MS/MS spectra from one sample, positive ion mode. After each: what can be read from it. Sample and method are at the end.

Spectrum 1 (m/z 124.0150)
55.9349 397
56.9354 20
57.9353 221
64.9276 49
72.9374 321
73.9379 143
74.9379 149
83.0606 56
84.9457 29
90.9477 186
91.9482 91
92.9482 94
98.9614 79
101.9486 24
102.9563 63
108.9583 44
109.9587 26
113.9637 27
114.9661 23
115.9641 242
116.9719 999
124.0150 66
Reads as inorganic or metal-containing ion. Retention 11.9 min.

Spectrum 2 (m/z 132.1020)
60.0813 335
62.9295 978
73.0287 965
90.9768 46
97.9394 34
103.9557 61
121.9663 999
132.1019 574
Ion C6H14NO2+, likely [M]+ of C6H14NO2; structure open. Much of the strong signal is not assigned to this ion. Retention 11.6 min.

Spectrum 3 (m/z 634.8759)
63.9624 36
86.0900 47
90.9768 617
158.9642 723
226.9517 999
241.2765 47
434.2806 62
Reads as inorganic or metal-containing ion. Retention 11.8 min.

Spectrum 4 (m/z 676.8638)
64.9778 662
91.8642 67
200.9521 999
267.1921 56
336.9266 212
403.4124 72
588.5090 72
Reads as inorganic or metal-containing ion. Retention 11.9 min.

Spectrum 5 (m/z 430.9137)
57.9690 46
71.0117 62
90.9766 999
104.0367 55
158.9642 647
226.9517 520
Probably not a sample metabolite as such: salt cluster ion, C6H6O12Na7+. Retention 11.6 min.

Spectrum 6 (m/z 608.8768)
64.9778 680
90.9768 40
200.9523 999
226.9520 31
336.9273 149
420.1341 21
Reads as inorganic or metal-containing ion. Retention 11.9 min.

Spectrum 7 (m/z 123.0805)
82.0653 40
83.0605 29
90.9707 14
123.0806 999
Tentative composition C8H11O+. A better scan would help confirm this. Retention 11.7 min.

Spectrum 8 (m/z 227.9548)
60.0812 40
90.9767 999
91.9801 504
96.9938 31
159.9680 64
Reads as inorganic or metal-containing ion. Retention 11.9 min.

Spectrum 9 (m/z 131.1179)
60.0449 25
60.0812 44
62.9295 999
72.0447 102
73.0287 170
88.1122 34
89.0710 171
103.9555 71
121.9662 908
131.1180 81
Tentative composition C6H15N2O+. Another ion of the same compound would help confirm this. Much of the strong signal is not assigned to this ion. Retention 11.7 min.

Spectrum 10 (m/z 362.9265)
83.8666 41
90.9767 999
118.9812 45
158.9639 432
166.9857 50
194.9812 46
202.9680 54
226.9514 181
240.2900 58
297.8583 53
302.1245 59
Reads as inorganic or metal-containing ion. Retention 11.6 min.

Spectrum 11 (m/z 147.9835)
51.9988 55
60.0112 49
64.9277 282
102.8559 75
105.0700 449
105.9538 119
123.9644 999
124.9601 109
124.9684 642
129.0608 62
Reads as inorganic or metal-containing ion. Retention 11.5 min.

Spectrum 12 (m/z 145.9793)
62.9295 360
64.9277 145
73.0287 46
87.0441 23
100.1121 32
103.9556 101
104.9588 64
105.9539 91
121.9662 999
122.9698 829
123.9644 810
Reads as inorganic or metal-containing ion. Retention 11.8 min.

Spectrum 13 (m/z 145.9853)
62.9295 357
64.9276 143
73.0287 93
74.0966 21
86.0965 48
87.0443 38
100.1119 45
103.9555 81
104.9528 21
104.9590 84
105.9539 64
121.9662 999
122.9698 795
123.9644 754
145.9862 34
Reads as inorganic or metal-containing ion. Retention 11.8 min.

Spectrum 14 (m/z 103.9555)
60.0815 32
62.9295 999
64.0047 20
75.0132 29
Reads as inorganic or metal-containing ion. Retention 11.4 min.

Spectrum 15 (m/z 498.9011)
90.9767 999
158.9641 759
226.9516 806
Probably not a sample metabolite as such: salt cluster ion, C7H3O10F6Na6+. Retention 11.8 min.

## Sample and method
Source given for the study: environmental samples
Instrument: Q Exactive
This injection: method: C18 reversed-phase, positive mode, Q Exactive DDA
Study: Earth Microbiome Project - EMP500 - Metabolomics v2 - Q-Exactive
